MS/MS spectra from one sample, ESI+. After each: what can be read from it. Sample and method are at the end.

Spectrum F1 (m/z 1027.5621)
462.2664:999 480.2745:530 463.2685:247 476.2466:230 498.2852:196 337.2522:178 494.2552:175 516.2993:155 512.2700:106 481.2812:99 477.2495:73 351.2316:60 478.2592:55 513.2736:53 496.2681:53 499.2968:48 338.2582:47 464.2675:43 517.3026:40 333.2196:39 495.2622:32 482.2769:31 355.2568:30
Ion formula probably C52H87N2O14S2+. Likely class: Steroids and steroid derivatives. It comes off at 3.9 min.
Peak assignments: 464.2675: C22H42NO7S+

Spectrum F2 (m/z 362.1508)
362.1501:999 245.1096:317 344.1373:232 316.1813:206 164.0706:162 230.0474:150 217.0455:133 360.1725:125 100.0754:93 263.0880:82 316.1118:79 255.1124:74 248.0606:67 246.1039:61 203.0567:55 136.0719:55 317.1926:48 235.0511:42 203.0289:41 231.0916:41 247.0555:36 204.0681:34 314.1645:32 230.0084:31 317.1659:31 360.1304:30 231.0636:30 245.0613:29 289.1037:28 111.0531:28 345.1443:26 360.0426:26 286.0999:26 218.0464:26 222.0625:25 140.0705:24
Ion formula probably C18H21FN3O4+. It comes off at 4.0 min.
Peak assignments: 100.0754: C5H10NO+ | 136.0719: C3H10N3O3+ | 204.0681: C11H9FN2O+• | 231.0636: C13H11O4+ | 235.0511: C11H8FN2O3+ | 245.0613: C14H10FO3+ | 247.0555: C17H8FO+ | 248.0606: C15H7FN3+ | 263.0880: C12H13N3O4+• | 344.1373: C18H19FN3O3+ | 362.1501: C18H21FN3O4+ (precursor)
Ranked candidates for C18H20FN3O4 [M+H]+: O=C(O)c1cn(C2CC2)c2cc(N3CCNC(CO)C3)c(F)cc2c1=O (in silico) 10% | COc1c(N2CCNCC2)c(F)cc2c(=O)c(C(=O)O)cn(C3CC3)c12 4% | CC(=O)CNCCNc1cc2c(cc1F)c(=O)c(C(=O)O)cn2C1CC1 4% | not listed 82%

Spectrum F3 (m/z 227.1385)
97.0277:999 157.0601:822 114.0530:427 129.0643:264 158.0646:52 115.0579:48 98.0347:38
Tentatively pentobarbital, CCCC(C)C1(CC)C(=O)NC(=O)NC1=O (C11H18N2O3, [M+H]+). It comes off at 4.0 min.
Peak assignments: 97.0277: C5H5O2+ | 129.0643: C5H9N2O2+ | 157.0601: C6H9N2O3+
Ranked candidates for C11H18N2O3 [M+H]+: pentobarbital, CCCC(C)C1(CC)C(=O)NC(=O)NC1=O 58% | 5-ethyl-5-pentan-3-yl-1,3-diazinane-2,4,6-trione, CCC(CC)C1(CC)C(=O)NC(=O)NC1=O 6% | Amobarbital, CCC1(CCC(C)C)C(=O)N=C(O)NC1=O 6% | 5-ethyl-1-pentan-2-yl-1,3-diazinane-2,4,6-trione, CCCC(C)N1C(=O)NC(=O)C(CC)C1=O 5% | not listed 25%

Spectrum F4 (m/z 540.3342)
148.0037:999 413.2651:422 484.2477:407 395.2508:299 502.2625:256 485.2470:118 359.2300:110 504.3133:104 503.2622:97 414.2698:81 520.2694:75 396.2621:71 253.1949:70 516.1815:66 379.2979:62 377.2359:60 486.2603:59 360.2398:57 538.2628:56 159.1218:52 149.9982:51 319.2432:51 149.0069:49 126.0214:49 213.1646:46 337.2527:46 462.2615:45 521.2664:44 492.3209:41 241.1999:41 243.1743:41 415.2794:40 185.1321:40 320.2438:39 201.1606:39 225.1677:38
Ion formula probably C29H50NO6S+. Another ion of the same compound would help confirm this. It comes off at 4.1 min.

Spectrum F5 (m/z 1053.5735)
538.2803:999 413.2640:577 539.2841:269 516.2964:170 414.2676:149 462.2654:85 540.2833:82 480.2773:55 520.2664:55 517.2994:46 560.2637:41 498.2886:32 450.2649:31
Composition C52H90N2NaO14S2+; not identified further. Some main peaks are unassigned, so the spectrum may be mixed. It comes off at 4.3 min.

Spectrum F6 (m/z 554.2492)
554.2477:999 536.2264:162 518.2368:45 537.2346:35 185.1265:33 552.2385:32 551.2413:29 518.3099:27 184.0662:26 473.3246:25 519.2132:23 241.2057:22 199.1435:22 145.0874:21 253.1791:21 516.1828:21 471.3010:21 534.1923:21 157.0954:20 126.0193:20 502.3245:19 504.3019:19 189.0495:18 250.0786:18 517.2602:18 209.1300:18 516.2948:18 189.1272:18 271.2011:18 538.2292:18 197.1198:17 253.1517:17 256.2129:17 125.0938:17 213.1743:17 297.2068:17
Ion formula probably C29H36N3O8+. This scan alone may not settle the call. It comes off at 4.4 min.

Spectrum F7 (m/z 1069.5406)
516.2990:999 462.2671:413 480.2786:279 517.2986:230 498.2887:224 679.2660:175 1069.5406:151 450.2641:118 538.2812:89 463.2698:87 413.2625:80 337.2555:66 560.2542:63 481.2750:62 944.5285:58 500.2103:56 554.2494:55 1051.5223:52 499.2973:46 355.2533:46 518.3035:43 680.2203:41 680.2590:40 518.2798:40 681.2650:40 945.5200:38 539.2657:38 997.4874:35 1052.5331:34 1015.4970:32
Ion formula probably C52H90KN2O14S2+. Another ion of the same compound would help confirm this. It comes off at 4.4 min.
Peak assignments: 355.2533: C18H40KN2S+ | 1069.5406: C52H90KN2O14S2+ (precursor)

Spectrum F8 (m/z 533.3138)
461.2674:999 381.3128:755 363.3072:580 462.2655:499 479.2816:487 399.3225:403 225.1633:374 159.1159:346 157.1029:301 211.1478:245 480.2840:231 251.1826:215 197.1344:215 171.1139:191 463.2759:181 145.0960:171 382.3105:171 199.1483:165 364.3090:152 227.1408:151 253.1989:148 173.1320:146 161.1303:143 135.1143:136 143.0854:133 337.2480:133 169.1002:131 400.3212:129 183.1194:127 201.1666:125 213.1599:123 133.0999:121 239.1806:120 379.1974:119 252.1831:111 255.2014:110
[M+H]+ of C27H48O8S; a weak lead is 5b-Cyprinol sulfate, CC(CCCC(CO)COS(=O)(=O)O)C1CCC2C3C(O)CC4CC(O)CCC4(C)C3CC(O)C12C or something close to it. It comes off at 4.5 min.
Peak assignments: 133.0999: C10H13+ | 143.0854: C11H11+ | 157.1029: C9H17S+ | 159.1159: C12H15+ | 169.1002: C13H13+ | 173.1320: C13H17+ | 183.1194: C11H19S+ | 197.1344: C12H21S+ | 199.1483: C15H19+ | 201.1666: C12H25S+ | 211.1478: C16H19+ | 225.1633: C17H21+ | 227.1408: C16H19O+ | 239.1806: C15H27S+ | 253.1989: C16H29S+ | 461.2674: C27H41O4S+ | 479.2816: C27H43O5S+

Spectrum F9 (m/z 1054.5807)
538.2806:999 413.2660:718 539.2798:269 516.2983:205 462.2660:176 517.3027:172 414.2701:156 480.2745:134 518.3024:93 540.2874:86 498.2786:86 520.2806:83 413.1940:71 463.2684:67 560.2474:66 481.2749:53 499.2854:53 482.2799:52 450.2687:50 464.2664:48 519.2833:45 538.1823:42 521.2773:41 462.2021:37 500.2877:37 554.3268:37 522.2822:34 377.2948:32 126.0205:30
Ion formula probably C52H90N2NaO14S2+. What was isolated is the M+1 isotope of that ion. It comes off at 4.5 min.

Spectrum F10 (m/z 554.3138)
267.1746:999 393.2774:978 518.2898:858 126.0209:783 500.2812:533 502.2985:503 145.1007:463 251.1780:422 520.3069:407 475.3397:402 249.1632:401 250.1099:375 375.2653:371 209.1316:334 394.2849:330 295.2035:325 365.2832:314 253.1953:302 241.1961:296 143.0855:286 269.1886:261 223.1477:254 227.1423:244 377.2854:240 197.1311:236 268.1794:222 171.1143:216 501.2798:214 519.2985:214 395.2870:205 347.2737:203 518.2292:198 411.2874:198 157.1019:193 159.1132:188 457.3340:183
Likely formula C29H47NO7S ([M+H]+, ion C29H48NO7S+). It comes off at 4.5 min.
Peak assignments: 126.0209: C2H8NO3S+ | 143.0855: C11H11+ | 145.1007: C11H13+ | 197.1311: C15H17+ | 209.1316: C16H17+ | 223.1477: C17H19+ | 227.1423: C16H19O+ | 241.1961: C15H29S+ | 249.1632: C19H21+ | 250.1099: C10H20NO4S+ | 251.1780: C19H23+ | 253.1953: C19H25+ | 269.1886: C19H25O+ | 295.2035: C21H27O+ | 375.2653: C27H35O+ | 394.2849: C27H38O2+• | 411.2874: C27H39O3+ | 475.3397: C29H47O5+ | 500.2812: C29H42NO4S+ | 518.2898: C29H44NO5S+ | 519.2985: C29H45NO5S+•
Ranked candidates for C29H47NO7S [M+H]+: CC(CCCC(C)C1CCC2C3C(O)CC4=CC(=O)CCC4(C)C3CC(O)C12C)C(=O)NCCS(=O)(=O)O (in silico) 17% | not listed 83%

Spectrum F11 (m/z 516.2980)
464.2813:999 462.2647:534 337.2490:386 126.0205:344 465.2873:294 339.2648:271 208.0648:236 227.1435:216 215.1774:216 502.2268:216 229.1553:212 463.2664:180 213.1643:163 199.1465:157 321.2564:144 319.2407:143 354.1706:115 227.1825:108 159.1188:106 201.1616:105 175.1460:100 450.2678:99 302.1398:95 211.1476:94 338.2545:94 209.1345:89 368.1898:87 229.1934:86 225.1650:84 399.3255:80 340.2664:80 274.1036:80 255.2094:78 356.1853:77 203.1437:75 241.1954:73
Composition C26H46NO7S+; not identified further. It comes off at 4.7 min.
Peak assignments: 126.0205: C2H8NO3S+ | 159.1188: C9H19S+ | 199.1465: C15H19+ | 201.1616: C15H21+ | 203.1437: C14H19O+ | 209.1345: C13H21S+ | 211.1476: C16H19+ | 213.1643: C16H21+ | 215.1774: C16H23+ | 225.1650: C14H25S+ | 227.1435: C16H19O+ | 227.1825: C14H27S+ | 229.1934: C17H25+ | 241.1954: C18H25+ | 255.2094: C19H27+ | 302.1398: C14H24NO4S+ | 319.2407: C24H31+ | 321.2564: C24H33+ | 337.2490: C24H33O+ | 339.2648: C24H35O+ | 354.1706: C18H28NO4S+ | 368.1898: C19H30NO4S+ | 450.2678: C25H40NO4S+ | 462.2647: C26H40NO4S+

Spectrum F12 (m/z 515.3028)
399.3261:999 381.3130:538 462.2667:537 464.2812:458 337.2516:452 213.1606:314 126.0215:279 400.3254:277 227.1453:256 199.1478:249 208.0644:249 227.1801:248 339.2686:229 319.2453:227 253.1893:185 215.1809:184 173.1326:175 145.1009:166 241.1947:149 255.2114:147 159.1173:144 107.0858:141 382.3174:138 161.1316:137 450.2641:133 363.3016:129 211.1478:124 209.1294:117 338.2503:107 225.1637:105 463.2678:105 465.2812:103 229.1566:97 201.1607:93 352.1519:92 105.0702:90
[M+H-H2O]+ of C27H48O8S; probably 5b-Cyprinol sulfate, CC(CCCC(CO)COS(=O)(=O)O)C1CCC2C3C(O)CC4CC(O)CCC4(C)C3CC(O)C12C or a near isomer. It comes off at 4.8 min.
Peak assignments: 105.0702: C8H9+ | 107.0858: C8H11+ | 145.1009: C11H13+ | 159.1173: C12H15+ | 161.1316: C12H17+ | 173.1326: C13H17+ | 199.1478: C15H19+ | 211.1478: C16H19+ | 215.1809: C13H27S+ | 225.1637: C17H21+ | 227.1453: C13H23OS+ | 229.1566: C16H21O+ | 241.1947: C18H25+ | 337.2516: C24H33O+ | 339.2686: C21H39OS+ | 399.3261: C24H47O2S+ | 465.2812: C26H41O7+

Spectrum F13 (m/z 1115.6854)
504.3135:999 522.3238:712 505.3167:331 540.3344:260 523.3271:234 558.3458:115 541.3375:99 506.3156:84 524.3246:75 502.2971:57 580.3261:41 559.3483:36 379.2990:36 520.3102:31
Composition C58H103N2O14S2+; not identified further. It comes off at 4.9 min.

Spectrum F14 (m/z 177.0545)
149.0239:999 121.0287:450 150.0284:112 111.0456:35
Composition C10H9O3+; not identified further. This scan alone may not settle the call. It comes off at 4.9 min.
Peak assignments: 121.0287: C7H5O2+ | 149.0239: C8H5O3+
Ranked candidates for C10H10O4 [M+H-H2O]+: Monoethyl phthalate, CCOC(=O)c1ccccc1C(=O)O 32% | not listed 68%

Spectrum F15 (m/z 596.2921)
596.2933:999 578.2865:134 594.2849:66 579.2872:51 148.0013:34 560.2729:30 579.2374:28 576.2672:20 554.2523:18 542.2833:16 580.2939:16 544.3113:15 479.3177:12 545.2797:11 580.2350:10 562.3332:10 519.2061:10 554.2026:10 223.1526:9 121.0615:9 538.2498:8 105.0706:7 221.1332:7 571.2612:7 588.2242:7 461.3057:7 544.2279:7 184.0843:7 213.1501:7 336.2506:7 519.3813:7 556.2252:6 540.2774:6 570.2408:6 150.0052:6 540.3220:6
Precursor loses 2 H2O to 560.2729. Low-mass fragments fit 105.0706 C8H9+. No formula scored well. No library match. It comes off at 4.9 min.

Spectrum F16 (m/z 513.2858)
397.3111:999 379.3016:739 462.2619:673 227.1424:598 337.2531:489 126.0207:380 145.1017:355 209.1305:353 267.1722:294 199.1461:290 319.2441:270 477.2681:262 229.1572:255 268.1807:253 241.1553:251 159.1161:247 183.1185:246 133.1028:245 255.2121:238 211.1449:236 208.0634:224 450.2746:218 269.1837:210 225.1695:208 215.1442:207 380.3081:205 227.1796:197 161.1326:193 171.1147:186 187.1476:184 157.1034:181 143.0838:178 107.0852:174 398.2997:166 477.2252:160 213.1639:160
Composition C27H45O7S+; not identified further. This scan alone may not settle the call. It comes off at 5.0 min.
Peak assignments: 107.0852: C8H11+ | 133.1028: C7H17S+ | 143.0838: C11H11+ | 145.1017: C11H13+ | 157.1034: C9H17S+ | 159.1161: C12H15+ | 161.1326: C12H17+ | 183.1185: C11H19S+ | 187.1476: C14H19+ | 199.1461: C15H19+ | 209.1305: C16H17+ | 213.1639: C16H21+ | 215.1442: C12H23OS+ | 227.1424: C16H19O+ | 227.1796: C17H23+ | 229.1572: C16H21O+ | 255.2121: C16H31S+ | 267.1722: C19H23O+ | 268.1807: C19H24O+• | 337.2531: C21H37OS+ | 397.3111: C24H45O2S+ | 450.2746: C26H42O4S+• | 477.2681: C27H41O5S+

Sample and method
Source given for the study: animalia
Instrument: maXis
Preparation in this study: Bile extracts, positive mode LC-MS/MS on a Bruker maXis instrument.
Method: positive mode LC-MS/MS, maXis
Material: bile
Study: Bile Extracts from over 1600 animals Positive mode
